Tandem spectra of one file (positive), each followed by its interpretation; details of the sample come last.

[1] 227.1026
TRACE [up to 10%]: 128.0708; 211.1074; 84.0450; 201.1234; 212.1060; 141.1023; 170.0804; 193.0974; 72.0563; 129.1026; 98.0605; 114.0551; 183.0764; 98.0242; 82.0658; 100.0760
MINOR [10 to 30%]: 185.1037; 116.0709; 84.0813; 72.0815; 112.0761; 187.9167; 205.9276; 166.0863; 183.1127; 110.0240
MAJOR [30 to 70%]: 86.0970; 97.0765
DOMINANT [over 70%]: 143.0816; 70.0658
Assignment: Ion C10H15N2O4+, likely [M+H]+ of C10H14N2O4; structure open. Class: Carboxylic acids and derivatives. Eluted at 199 s.
Peak assignments: 70.0658 C4H8N+ (loss of C6H7NO4); 72.0815 C4H10N+ (loss of C6H5NO4); 82.0658 C5H8N+ (loss of C5H7NO4); 84.0450 C4H6NO+ (loss of C6H9NO3); 84.0813 C5H10N+ (loss of C5H5NO4); 86.0970 C5H12N+ (loss of C5H3NO4); 97.0765 C5H9N2+ (loss of C5H6O4); 98.0242 C4H4NO2+ (loss of C6H11NO2); 98.0605 C5H8NO+ (loss of C5H7NO3); 100.0760 C5H10NO+ (loss of C5H5NO3); 110.0240 C5H4NO2+ (loss of C5H11NO2); 112.0761 C6H10NO+ (loss of C4H5NO3); 114.0551 C5H8NO2+ (loss of C5H7NO2); 116.0709 C5H10NO2+ (loss of C5H5NO2); 128.0708 C6H10NO2+ (loss of C4H5NO2); 129.1026 C6H13N2O+ (loss of C4H2O3); 141.1023 C7H13N2O+ (loss of C3H2O3); 143.0816 C6H11N2O2+ (loss of C4H4O2); 166.0863 C9H12NO2+ (loss of CH3NO2); 183.0764 C8H11N2O3+ (loss of C2H4O); 183.1127 C9H15N2O2+ (loss of CO2)

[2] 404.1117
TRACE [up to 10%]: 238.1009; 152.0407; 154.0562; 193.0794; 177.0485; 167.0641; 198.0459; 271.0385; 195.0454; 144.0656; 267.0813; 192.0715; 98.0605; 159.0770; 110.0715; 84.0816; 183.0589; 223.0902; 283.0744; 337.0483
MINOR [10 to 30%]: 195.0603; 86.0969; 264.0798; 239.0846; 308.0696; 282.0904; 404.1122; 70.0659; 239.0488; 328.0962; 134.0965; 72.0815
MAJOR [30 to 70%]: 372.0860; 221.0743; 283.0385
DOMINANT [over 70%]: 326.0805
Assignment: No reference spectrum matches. Tentative formulas, best first: C15H22N3O8S+ 0.28. Losses from the precursor: CH4O to 372.0860. Low-mass fragments fit 159.0770 C6H11N2O3+, 144.0656 C6H10NO3+, 134.0965 C9H12N+, 110.0715 C5H8N3+, 98.0605 C5H8NO+, 86.0969 C5H12N+, 72.0815 C4H10N+. Commonly read as 86.0969 (leucine or isoleucine immonium), though other structures fit. Eluted at 186 s.

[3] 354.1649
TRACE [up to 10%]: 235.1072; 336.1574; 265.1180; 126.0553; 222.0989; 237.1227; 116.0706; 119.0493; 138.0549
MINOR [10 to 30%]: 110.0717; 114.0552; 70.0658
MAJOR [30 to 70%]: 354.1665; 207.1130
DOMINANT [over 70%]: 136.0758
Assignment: [M+H]+ of C16H23N3O6; a weak lead is Tyr-Ala-Thr, CC(NC(=O)C(N)Cc1ccc(O)cc1)C(=O)NC(C(=O)O)C(C)O or something close to it. Eluted at 210 s.
Peak assignments: 70.0658 C4H8N+; 110.0717 C5H8N3+; 114.0552 C5H8NO2+; 116.0706 C5H10NO2+; 119.0493 C8H7O+; 126.0553 C6H8NO2+; 136.0758 C8H10NO+; 138.0549 C7H8NO2+; 207.1130 C11H15N2O2+ (loss of C5H9NO4); 265.1180 C13H17N2O4+ (loss of C3H7NO2); 354.1665 C16H24N3O6+ (precursor)

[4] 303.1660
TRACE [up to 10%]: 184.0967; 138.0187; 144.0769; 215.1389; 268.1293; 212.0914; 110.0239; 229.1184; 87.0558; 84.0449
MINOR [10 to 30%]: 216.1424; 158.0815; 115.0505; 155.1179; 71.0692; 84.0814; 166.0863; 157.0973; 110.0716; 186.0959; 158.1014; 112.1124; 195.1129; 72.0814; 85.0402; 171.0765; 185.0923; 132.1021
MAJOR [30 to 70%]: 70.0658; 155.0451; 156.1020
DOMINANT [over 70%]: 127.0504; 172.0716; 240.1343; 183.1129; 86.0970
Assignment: Tentative composition C12H23N4O5+. A better scan would help confirm this. Eluted at 203 s.
Peak assignments: 70.0658 C4H8N+; 72.0814 C4H10N+; 84.0449 C4H6NO+; 84.0814 C5H10N+; 85.0402 C3H5N2O+; 86.0970 C5H12N+; 87.0558 C3H7N2O+; 110.0239 C5H4NO2+ (loss of C7H19N3O3); 110.0716 C5H8N3+ (loss of C7H15NO5); 112.1124 C7H14N+ (loss of C5H9N3O5); 115.0505 C4H7N2O2+ (loss of C8H16N2O3); 127.0504 C5H7N2O2+ (loss of C7H16N2O3); 132.1021 C6H14NO2+ (loss of C6H9N3O3); 138.0187 C6H4NO3+ (loss of C6H19N3O2); 144.0769 C5H10N3O2+ (loss of C7H13NO3); 155.0451 C6H7N2O3+ (loss of C6H16N2O2); 155.1179 C8H15N2O+ (loss of C4H8N2O4); 156.1020 C8H14NO2+ (loss of C4H9N3O3); 157.0973 C7H13N2O2+ (loss of C5H10N2O3); 158.0815 C7H12NO3+ (loss of C5H11N3O2); 166.0863 C9H12NO2+ (loss of C3H11N3O3); 171.0765 C7H11N2O3+ (loss of C5H12N2O2); 172.0716 C6H10N3O3+ (loss of C6H13NO2); 183.1129 C9H15N2O2+ (loss of C3H8N2O3); 184.0967 C9H14NO3+ (loss of C3H9N3O2); 185.0923 C8H13N2O3+ (loss of C4H10N2O2); 195.1129 C10H15N2O2+ (loss of C2H8N2O3); 212.0914 C10H14NO4+ (loss of C2H9N3O); 215.1389 C10H19N2O3+ (loss of C2H4N2O2); 229.1184 C10H17N2O4+ (loss of C2H6N2O); 240.1343 C11H18N3O3+ (loss of CH5NO2); 268.1293 C12H18N3O4+ (loss of H2O + NH3)

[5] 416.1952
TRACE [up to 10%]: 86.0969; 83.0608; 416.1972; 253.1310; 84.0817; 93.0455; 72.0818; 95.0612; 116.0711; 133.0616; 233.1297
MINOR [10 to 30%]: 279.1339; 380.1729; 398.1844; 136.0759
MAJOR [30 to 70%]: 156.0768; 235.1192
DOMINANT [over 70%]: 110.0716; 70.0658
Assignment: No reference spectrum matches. Formula: undetermined. Low-mass fragments fit 156.0768 C6H10N3O2+, 136.0759 C8H10NO+, 110.0716 C5H8N3+, 86.0969 C5H12N+, 83.0608 C4H7N2+. Commonly read as 110.0716 (histidine immonium), though other structures fit. Eluted at 208 s.

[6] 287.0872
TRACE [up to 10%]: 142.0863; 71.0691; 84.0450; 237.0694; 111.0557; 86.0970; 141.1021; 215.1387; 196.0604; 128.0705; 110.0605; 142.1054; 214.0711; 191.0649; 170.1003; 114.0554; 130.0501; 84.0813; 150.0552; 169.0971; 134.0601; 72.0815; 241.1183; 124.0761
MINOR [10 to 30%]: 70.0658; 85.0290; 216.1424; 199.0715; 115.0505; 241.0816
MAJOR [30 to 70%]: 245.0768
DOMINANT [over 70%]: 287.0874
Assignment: Ion C11H15N2O7+, likely [M+H]+ of C11H14N2O7; structure open. Class: Carboxylic acids and derivatives. Eluted at 211 s.
Peak assignments: 70.0658 C4H8N+; 72.0815 C4H10N+; 84.0450 C4H6NO+; 84.0813 C5H10N+; 85.0290 C4H5O2+; 86.0970 C5H12N+; 110.0605 C6H8NO+ (loss of C5H7NO6); 111.0557 C5H7N2O+ (loss of C6H8O6); 114.0554 C5H8NO2+ (loss of C6H7NO5); 115.0505 C4H7N2O2+ (loss of C7H8O5); 124.0761 C7H10NO+ (loss of C4H5NO6); 128.0705 C6H10NO2+ (loss of C5H5NO5); 130.0501 C5H8NO3+ (loss of C6H7NO4); 134.0601 C8H8NO+ (loss of C3H7NO6); 141.1021 C7H13N2O+ (loss of C4H2O6); 142.0863 C7H12NO2+ (loss of C4H3NO5); 150.0552 C8H8NO2+ (loss of C3H7NO5); 169.0971 C8H13N2O2+ (loss of C3H2O5); 196.0604 C9H10NO4+ (loss of C2H5NO3); 199.0715 C8H11N2O4+ (loss of C3H4O3); 214.0711 C9H12NO5+ (loss of C2H3NO2); 241.0816 C10H13N2O5+ (loss of CH2O2); 245.0768 C9H13N2O6+ (loss of C2H2O); 287.0874 C11H15N2O7+ (precursor)

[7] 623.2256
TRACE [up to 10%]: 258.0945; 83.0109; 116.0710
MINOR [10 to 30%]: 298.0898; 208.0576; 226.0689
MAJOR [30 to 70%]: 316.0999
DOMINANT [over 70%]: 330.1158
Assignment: Tentative composition C23H40N2NaO16+. Eluted at 192 s.
Peak assignments: 83.0109 C2H4NaO2+; 116.0710 C5H10NO2+; 208.0576 C8H11NNaO4+; 226.0689 C8H13NNaO5+; 258.0945 C9H17NNaO6+; 298.0898 C11H17NNaO7+; 330.1158 C12H21NNaO8+

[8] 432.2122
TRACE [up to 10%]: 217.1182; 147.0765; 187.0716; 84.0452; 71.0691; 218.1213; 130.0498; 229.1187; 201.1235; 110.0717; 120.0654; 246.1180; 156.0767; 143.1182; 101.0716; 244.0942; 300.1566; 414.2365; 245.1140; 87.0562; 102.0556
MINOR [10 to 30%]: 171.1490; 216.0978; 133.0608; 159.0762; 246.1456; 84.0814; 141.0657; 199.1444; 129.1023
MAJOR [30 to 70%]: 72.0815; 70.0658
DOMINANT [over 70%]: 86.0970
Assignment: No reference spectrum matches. Formula: undetermined. Low-mass fragments fit 159.0762 C6H11N2O3+, 156.0767 C6H10N3O2+, 147.0765 C5H11N2O3+, 143.1182 C7H15N2O+, 141.0657 C6H9N2O2+, 130.0498 C5H8NO3+, 129.1023 C6H13N2O+, 120.0654 C4H10NO3+, 110.0717 C5H8N3+, 101.0716 C4H9N2O+, 86.0970 C5H12N+, 84.0814 C5H10N+, 72.0815 C4H10N+. Commonly read as 86.0970 (leucine or isoleucine immonium), though other structures fit. Eluted at 188 s.

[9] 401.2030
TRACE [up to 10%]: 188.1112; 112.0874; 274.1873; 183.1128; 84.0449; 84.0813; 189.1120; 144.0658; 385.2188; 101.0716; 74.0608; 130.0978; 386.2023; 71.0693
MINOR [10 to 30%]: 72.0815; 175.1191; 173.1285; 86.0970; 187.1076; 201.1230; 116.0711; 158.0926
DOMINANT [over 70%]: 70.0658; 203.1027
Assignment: Tentative composition C17H29N4O7+. Eluted at 200 s.
Peak assignments: 70.0658 C4H8N+; 72.0815 C4H10N+; 74.0608 C3H8NO+; 84.0449 C4H6NO+; 84.0813 C5H10N+; 86.0970 C5H12N+; 101.0716 C4H9N2O+; 112.0874 C5H10N3+; 116.0711 C5H10NO2+; 130.0978 C5H12N3O+; 144.0658 C6H10NO3+; 158.0926 C6H12N3O2+; 173.1285 C8H17N2O2+; 175.1191 C6H15N4O2+; 183.1128 C9H15N2O2+; 187.1076 C8H15N2O3+; 189.1120 C9H17O4+; 201.1230 C9H17N2O3+; 203.1027 C8H15N2O4+ (loss of C9H14N2O3)

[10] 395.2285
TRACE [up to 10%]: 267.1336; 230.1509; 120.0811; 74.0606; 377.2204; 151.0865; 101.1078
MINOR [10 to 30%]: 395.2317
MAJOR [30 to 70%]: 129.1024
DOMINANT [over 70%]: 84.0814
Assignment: [M+H]+ of C19H30N4O5; a weak lead is Lys-Thr-Phe, CC(O)C(NC(=O)C(N)CCCCN)C(=O)NC(Cc1ccccc1)C(=O)O or something close to it. Class: Polypeptides. Eluted at 198 s.
Peak assignments: 74.0606 C3H8NO+; 84.0814 C5H10N+; 101.1078 C5H13N2+; 120.0811 C8H10N+; 129.1024 C6H13N2O+; 151.0865 C8H11N2O+; 230.1509 C10H20N3O3+ (loss of C9H11NO2); 267.1336 C13H19N2O4+ (loss of C6H12N2O); 377.2204 C19H29N4O4+ (loss of H2O); 395.2317 C19H31N4O5+ (precursor)
Chance of each structure for C19H30N4O5 [M+H]+: Lys-Thr-Phe, CC(O)C(NC(=O)C(N)CCCCN)C(=O)NC(Cc1ccccc1)C(=O)O: 0.44; none of these: 0.56

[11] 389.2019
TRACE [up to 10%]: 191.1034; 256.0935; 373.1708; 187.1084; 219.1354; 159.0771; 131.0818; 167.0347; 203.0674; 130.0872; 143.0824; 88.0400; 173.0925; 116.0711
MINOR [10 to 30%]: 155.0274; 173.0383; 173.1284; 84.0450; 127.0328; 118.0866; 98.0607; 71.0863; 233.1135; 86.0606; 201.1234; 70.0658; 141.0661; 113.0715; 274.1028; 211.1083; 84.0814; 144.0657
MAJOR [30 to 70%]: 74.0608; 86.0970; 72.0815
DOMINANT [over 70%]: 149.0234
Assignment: Tentative composition C16H29N4O7+. A better scan would help confirm this. Eluted at 186 s.
Peak assignments: 70.0658 C4H8N+; 71.0863 C5H11+; 72.0815 C4H10N+; 74.0608 C3H8NO+; 84.0450 C4H6NO+; 84.0814 C5H10N+; 86.0606 C4H8NO+; 86.0970 C5H12N+; 88.0400 C3H6NO2+; 98.0607 C5H8NO+; 113.0715 C5H9N2O+; 116.0711 C5H10NO2+; 118.0866 C5H12NO2+; 130.0872 C6H12NO2+; 131.0818 C5H11N2O2+; 141.0661 C6H9N2O2+; 143.0824 C6H11N2O2+; 144.0657 C6H10NO3+; 149.0234 C8H5O3+; 159.0771 C6H11N2O3+; 173.0925 C7H13N2O3+; 173.1284 C8H17N2O2+; 187.1084 C8H15N2O3+; 191.1034 C7H15N2O4+ (loss of C9H14N2O3); 201.1234 C9H17N2O3+ (loss of C7H12N2O4); 203.0674 C7H11N2O5+ (loss of C9H18N2O2); 211.1083 C10H15N2O3+ (loss of C6H14N2O4); 219.1354 C9H19N2O4+ (loss of C7H10N2O3); 233.1135 C9H17N2O5+ (loss of C7H12N2O2); 256.0935 C10H14N3O5+ (loss of C6H15NO2)

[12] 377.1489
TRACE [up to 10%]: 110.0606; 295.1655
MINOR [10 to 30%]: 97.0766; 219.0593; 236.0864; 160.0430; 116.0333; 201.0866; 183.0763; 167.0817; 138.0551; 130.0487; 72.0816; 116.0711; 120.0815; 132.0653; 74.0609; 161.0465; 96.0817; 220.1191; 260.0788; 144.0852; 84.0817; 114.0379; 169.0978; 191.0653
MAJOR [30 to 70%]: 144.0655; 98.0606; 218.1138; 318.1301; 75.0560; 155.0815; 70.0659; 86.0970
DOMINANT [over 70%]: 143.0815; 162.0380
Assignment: Tentative composition C14H25N4O6S+. Class: Carboxylic acids and derivatives. Eluted at 200 s.
Peak assignments: 70.0659 C4H8N+; 72.0816 C4H10N+; 74.0609 C3H8NO+; 75.0560 C2H7N2O+; 84.0817 C5H10N+; 86.0970 C5H12N+; 96.0817 C6H10N+; 97.0766 C5H9N2+; 98.0606 C5H8NO+; 110.0606 C6H8NO+; 114.0379 C5H8NS+; 116.0711 C5H10NO2+; 120.0815 C8H10N+; 132.0653 C5H10NO3+; 138.0551 C7H8NO2+; 143.0815 C6H11N2O2+; 144.0655 C6H10NO3+; 155.0815 C7H11N2O2+; 160.0430 C6H10NO2S+; 161.0465 C7H5N4O+; 162.0380 C9H8NS+; 167.0817 C8H11N2O2+; 169.0978 C8H13N2O2+; 183.0763 C8H11N2O3+ (loss of C6H14N2O3S); 201.0866 C8H13N2O4+ (loss of C6H12N2O2S); 218.1138 C8H16N3O4+ (loss of C6H9NO2S); 219.0593 C11H11N2OS+ (loss of C3H14N2O5); 236.0864 C11H14N3OS+ (loss of C3H11NO5)
Chance of each structure for C14H21N3O6S [M+NH4]+: Isopenicillin N, CC1(C)SC2C(NC(=O)CCCC(N)C(=O)O)C(=O)N2C1C(=O)O: 0.30; none of these: 0.70

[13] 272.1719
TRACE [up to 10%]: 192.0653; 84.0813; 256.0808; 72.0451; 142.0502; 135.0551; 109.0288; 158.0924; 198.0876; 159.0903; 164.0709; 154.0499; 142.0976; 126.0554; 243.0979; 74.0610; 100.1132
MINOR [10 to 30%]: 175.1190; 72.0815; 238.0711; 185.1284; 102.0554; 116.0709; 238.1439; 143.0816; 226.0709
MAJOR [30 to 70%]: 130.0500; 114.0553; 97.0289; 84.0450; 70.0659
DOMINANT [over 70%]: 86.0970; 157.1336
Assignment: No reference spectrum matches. Formula: undetermined. Low-mass fragments fit 158.0924 C6H12N3O2+, 157.1336 C8H17N2O+, 143.0816 C6H11N2O2+, 142.0976 C6H12N3O+, 135.0551 C7H7N2O+, 84.0813 C5H10N+. Eluted at 202 s.

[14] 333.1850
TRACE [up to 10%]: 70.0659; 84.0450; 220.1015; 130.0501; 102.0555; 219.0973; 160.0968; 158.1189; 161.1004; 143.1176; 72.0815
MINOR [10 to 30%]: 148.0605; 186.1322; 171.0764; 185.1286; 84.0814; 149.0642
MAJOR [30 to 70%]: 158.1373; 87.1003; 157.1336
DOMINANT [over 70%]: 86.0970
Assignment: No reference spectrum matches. Formula: undetermined. Low-mass fragments fit 171.0764 C7H11N2O3+, 160.0968 C7H14NO3+, 157.1336 C8H17N2O+, 130.0501 C5H8NO3+, 102.0555 C4H8NO2+, 86.0970 C5H12N+, 84.0814 C5H10N+, 84.0450 C4H6NO+. Commonly read as 86.0970 (leucine or isoleucine immonium), though other structures fit. Eluted at 184 s.

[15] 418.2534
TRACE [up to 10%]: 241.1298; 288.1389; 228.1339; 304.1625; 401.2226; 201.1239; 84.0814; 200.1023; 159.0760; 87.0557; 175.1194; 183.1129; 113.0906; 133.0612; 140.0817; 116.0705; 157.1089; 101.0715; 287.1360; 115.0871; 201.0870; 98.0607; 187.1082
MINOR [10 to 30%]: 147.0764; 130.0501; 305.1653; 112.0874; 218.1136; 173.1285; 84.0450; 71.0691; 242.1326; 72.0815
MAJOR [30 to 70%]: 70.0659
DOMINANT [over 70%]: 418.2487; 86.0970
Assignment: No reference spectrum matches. Formula: undetermined. Low-mass fragments fit 173.1285 C8H17N2O2+, 157.1089 C6H13N4O+, 147.0764 C5H11N2O3+, 140.0817 C6H10N3O+, 130.0501 C5H8NO3+, 116.0705 C5H10NO2+, 115.0871 C5H11N2O+, 112.0874 C5H10N3+, 101.0715 C4H9N2O+, 87.0557 C3H7N2O+, 86.0970 C5H12N+, 84.0814 C5H10N+, 84.0450 C4H6NO+. Commonly read as 86.0970 (leucine or isoleucine immonium), 84.0450 (glutamate or glutamine fragment), though other structures fit. Eluted at 186 s.

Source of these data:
Sample origin: Streptomyces clavuligerus
Instrument: Q Exactive
Genotype: nocE overexpression
Extract: methanol
Dataset: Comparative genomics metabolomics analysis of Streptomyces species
